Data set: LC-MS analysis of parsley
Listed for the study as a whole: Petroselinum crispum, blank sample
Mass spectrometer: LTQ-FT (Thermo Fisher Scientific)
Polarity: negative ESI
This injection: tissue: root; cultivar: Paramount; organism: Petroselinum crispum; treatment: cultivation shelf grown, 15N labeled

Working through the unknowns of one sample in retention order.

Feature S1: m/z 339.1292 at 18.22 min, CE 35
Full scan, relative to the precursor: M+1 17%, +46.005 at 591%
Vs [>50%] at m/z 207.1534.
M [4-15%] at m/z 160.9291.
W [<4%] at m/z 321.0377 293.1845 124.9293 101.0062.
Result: Candidate ion formulas, none certain: C17H24ClN2OS- (score 0.14, explains 54%).

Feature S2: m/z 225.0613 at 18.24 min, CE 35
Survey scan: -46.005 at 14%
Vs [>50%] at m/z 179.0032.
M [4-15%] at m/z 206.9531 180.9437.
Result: Ion formula probably C7H13O8-. A better scan would help confirm this. Much of the strong signal is not assigned to this ion.

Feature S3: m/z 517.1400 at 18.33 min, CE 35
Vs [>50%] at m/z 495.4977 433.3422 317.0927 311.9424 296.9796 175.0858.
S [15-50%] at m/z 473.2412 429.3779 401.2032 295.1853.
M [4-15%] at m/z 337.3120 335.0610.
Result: Ion formula probably C18H29O17-. A better scan would help confirm this. Much of the strong signal is not assigned to this ion. The spectrum may be mixed.

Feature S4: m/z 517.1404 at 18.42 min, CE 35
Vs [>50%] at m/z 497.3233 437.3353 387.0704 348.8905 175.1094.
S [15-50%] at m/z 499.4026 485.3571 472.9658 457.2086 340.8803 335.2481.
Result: Ion formula probably C18H29O17-. A better scan would help confirm this. Much of the strong signal is not assigned to this ion. The spectrum may be mixed.

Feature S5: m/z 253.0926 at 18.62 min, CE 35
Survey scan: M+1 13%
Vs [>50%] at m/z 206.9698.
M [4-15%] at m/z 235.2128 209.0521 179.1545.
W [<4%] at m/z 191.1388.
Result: Ion formula probably C9H17O8-. A better scan would help confirm this. Much of the strong signal is not assigned to this ion.

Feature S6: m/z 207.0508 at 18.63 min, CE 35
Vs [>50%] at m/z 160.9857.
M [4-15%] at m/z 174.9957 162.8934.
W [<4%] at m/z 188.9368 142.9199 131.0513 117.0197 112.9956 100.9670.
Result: The ion is C7H11O7-. A better scan would help confirm this. Much of the strong signal is not assigned to this ion. The spectrum may be mixed.

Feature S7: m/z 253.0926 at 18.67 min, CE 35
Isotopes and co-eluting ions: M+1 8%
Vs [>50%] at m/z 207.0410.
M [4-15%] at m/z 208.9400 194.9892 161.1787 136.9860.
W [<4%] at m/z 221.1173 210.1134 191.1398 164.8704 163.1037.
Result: Ion formula probably C9H17O8-. A better scan would help confirm this. Much of the strong signal is not assigned to this ion.

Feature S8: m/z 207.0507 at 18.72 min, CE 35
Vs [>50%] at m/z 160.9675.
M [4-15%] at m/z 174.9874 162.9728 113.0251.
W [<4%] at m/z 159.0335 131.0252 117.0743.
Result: The ion is C7H11O7-. A better scan would help confirm this. Much of the strong signal is not assigned to this ion.

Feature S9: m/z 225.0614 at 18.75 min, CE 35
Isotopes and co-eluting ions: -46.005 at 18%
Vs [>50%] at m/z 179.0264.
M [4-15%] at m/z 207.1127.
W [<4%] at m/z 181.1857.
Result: Ion formula probably C7H13O8-. Much of the strong signal is not assigned to this ion.

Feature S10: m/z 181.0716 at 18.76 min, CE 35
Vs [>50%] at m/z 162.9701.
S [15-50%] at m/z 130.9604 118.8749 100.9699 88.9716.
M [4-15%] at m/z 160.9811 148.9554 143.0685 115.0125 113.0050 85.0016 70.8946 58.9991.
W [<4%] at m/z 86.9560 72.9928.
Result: Ion formula probably C6H13O6-. Much of the strong signal is not assigned to this ion. The spectrum may be mixed.

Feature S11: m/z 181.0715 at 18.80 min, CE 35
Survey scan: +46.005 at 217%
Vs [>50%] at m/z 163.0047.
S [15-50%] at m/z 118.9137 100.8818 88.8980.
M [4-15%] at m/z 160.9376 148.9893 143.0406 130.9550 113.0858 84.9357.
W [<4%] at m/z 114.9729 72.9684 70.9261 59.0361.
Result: Ion formula probably C6H13O6-. A better scan would help confirm this. Much of the strong signal is not assigned to this ion.

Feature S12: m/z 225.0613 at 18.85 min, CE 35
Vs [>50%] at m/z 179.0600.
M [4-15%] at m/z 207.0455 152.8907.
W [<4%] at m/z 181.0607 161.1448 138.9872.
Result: Ion formula probably C7H13O8-. Much of the strong signal is not assigned to this ion. The spectrum may be mixed.

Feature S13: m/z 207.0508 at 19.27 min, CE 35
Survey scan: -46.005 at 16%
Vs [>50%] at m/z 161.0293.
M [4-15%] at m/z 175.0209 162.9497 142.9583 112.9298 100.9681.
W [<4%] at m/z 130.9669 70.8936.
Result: Ion formula probably C7H11O7-. A better scan would help confirm this. Much of the strong signal is not assigned to this ion.

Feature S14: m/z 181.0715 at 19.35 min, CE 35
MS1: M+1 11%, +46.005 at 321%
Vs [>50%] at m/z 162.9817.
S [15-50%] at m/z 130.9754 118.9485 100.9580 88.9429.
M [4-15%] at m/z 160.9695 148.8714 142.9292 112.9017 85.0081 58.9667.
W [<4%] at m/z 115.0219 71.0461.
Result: Ion formula probably C6H13O6-. A better scan would help confirm this. Much of the strong signal is not assigned to this ion.

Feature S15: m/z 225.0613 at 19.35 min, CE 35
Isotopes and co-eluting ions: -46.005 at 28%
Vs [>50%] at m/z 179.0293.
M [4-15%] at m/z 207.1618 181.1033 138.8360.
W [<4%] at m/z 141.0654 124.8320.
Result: Ion formula probably C7H13O8-. A better scan would help confirm this. Much of the strong signal is not assigned to this ion.

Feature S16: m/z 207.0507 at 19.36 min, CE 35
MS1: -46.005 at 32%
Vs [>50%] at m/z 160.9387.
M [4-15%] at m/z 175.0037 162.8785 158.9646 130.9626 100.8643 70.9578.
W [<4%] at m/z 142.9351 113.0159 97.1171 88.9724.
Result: Ion formula probably C7H11O7-. A better scan would help confirm this. Much of the strong signal is not assigned to this ion.

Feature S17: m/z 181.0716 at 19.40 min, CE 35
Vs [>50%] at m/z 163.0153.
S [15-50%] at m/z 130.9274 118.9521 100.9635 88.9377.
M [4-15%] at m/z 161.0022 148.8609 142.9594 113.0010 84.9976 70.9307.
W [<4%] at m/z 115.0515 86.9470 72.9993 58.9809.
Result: Ion formula probably C6H13O6-. Much of the strong signal is not assigned to this ion. The spectrum may be mixed.

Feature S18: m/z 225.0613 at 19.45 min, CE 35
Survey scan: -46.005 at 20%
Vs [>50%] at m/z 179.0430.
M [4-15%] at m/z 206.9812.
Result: Ion formula probably C7H13O8-. Another ion of the same compound would help confirm this. Much of the strong signal is not assigned to this ion.

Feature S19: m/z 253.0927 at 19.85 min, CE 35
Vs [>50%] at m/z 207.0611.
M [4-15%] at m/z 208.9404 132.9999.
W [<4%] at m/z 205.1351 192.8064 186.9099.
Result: The ion is C9H17O8-. A better scan would help confirm this. Much of the strong signal is not assigned to this ion.

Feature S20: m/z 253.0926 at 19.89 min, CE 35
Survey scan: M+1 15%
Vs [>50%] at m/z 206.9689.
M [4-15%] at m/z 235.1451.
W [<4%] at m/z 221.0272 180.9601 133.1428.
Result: The ion is C9H17O8-. A better scan would help confirm this. Much of the strong signal is not assigned to this ion.

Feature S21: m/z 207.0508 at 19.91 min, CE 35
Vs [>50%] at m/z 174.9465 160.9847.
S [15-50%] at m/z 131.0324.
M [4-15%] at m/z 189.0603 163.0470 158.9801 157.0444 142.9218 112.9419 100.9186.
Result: Ion formula probably C7H11O7-. Another ion of the same compound would help confirm this. Much of the strong signal is not assigned to this ion.

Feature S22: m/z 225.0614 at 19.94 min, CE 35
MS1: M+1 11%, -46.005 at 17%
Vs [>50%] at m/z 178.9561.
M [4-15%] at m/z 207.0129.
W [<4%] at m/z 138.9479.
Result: The ion is C7H13O8-. A better scan would help confirm this. Much of the strong signal is not assigned to this ion.

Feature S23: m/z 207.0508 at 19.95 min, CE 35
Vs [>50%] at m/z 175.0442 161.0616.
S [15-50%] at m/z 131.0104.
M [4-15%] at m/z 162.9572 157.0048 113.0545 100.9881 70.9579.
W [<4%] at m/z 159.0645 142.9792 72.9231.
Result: Ion formula probably C7H11O7-. Another ion of the same compound would help confirm this. Much of the strong signal is not assigned to this ion.

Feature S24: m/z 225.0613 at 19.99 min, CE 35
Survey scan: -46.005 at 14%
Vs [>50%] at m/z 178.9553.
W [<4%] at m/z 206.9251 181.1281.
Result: Ion formula probably C7H13O8-. Much of the strong signal is not assigned to this ion.

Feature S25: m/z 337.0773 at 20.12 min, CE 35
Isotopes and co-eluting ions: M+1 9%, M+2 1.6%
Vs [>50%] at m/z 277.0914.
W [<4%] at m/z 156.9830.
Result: The ion is C12H17O11-. A better scan would help confirm this.
